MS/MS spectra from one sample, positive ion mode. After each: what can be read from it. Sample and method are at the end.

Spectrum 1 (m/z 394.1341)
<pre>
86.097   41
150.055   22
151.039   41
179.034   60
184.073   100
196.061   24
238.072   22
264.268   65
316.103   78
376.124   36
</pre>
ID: Precursor loses H2O to 376.124. By mass alone: 86.097 C5H12N+. Retention 189 s.

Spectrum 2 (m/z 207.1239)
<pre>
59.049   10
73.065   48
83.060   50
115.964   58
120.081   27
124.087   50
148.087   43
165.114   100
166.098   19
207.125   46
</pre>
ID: Best ion formula, uncertain: C10H15N4O+. Retention 223 s.
Peaks:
- 59.049 = C3H7O+
- 73.065 = C4H9O+
- 83.060 = C4H7N2+
- 120.081 = C8H10N+ loss of C2H5N3O
- 124.087 = C6H10N3+ loss of C4H5NO
- 148.087 = C8H10N3+ loss of C2H5NO
- 165.114 = C8H13N4+ loss of C2H2O
- 166.098 = C8H12N3O+ loss of C2H3N
- 207.125 = precursor

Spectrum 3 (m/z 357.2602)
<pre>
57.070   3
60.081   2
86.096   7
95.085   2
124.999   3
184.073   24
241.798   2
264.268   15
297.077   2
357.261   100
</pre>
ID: By mass alone: 95.085 C7H11+, 86.096 C5H12N+, 60.081 C3H10N+, 57.070 C4H9+. Retention 232 s.

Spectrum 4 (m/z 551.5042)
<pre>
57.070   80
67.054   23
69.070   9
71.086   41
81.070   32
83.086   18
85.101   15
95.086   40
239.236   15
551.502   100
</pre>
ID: Best ion formula, uncertain: C35H67O4+. Retention 235 s.
Peaks:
- 57.070 = C4H9+
- 67.054 = C5H7+
- 69.070 = C5H9+
- 71.086 = C5H11+
- 81.070 = C6H9+
- 83.086 = C6H11+
- 85.101 = C6H13+
- 95.086 = C7H11+
- 239.236 = C16H31O+
- 551.502 = precursor

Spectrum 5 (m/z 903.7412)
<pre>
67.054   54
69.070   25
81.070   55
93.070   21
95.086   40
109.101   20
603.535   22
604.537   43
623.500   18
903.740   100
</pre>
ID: By mass alone: 109.101 C8H13+, 95.086 C7H11+, 93.070 C7H9+, 81.070 C6H9+, 69.070 C5H9+, 67.054 C5H7+. Retention 336 s.

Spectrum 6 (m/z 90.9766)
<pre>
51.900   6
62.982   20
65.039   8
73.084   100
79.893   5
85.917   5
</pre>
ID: Precursor loses CO to 62.982. Retention 337 s.

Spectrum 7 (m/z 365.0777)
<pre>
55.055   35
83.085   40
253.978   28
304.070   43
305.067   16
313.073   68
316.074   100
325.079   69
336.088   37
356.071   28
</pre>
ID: By mass alone: 83.085 C6H11+, 55.055 C4H7+. Retention 359 s.

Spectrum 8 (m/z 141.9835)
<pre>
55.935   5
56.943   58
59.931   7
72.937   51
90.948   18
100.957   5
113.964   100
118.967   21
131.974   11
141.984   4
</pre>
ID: Reads as inorganic or metal-containing ion. Retention 364 s.

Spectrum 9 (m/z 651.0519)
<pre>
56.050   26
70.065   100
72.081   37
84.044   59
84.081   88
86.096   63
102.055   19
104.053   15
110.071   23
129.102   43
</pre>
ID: By mass alone: 129.102 C6H13N2O+, 110.071 C5H8N3+, 102.055 C4H8NO2+, 86.096 C5H12N+, 84.081 C5H10N+, 84.044 C4H6NO+, 72.081 C4H10N+, 70.065 C4H8N+, 56.050 C3H6N+. Often a marker: 110.071 (histidine immonium), 86.096 (leucine or isoleucine immonium), 84.081 (lysine or pipecolate immonium); isomers are possible. Retention 366 s.

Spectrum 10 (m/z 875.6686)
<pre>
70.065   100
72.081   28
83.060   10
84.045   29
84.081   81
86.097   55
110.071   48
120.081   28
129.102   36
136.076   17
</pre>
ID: By mass alone: 136.076 C8H10NO+, 129.102 C6H13N2O+, 120.081 C8H10N+, 110.071 C5H8N3+, 86.097 C5H12N+, 84.081 C5H10N+, 84.045 C4H6NO+, 83.060 C4H7N2+, 72.081 C4H10N+, 70.065 C4H8N+. Often a marker: 136.076 (tyrosine immonium), 120.081 (phenylalanine immonium), 110.071 (histidine immonium); isomers are possible. Retention 368 s.

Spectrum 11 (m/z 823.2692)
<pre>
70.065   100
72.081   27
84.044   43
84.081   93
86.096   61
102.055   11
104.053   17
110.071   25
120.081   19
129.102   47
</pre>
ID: By mass alone: 129.102 C6H13N2O+, 120.081 C8H10N+, 110.071 C5H8N3+, 102.055 C4H8NO2+, 86.096 C5H12N+, 84.081 C5H10N+, 84.044 C4H6NO+, 72.081 C4H10N+, 70.065 C4H8N+. Often a marker: 120.081 (phenylalanine immonium), 110.071 (histidine immonium), 86.096 (leucine or isoleucine immonium); isomers are possible. Retention 369 s.

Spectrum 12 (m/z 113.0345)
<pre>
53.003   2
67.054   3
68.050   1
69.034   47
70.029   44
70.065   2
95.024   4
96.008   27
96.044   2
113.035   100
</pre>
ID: Composition C4H5N2O2+; not identified further. Likely class: Diazines. Retention 450 s.
Peaks:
- 53.003 = C3HO+ loss of CH4N2O
- 70.029 = C3H4NO+ loss of HNCO
- 95.024 = C4H3N2O+ loss of H2O
- 96.008 = C4H2NO2+ loss of NH3
- 113.035 = precursor

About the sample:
MS platform: Q Exactive
Study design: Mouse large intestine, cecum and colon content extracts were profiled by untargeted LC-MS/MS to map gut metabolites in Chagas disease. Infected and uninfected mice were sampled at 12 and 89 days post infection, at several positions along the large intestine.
Run type: blank
Method: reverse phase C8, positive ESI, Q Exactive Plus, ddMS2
Title: Mice GIMap Large-Intestine Positive
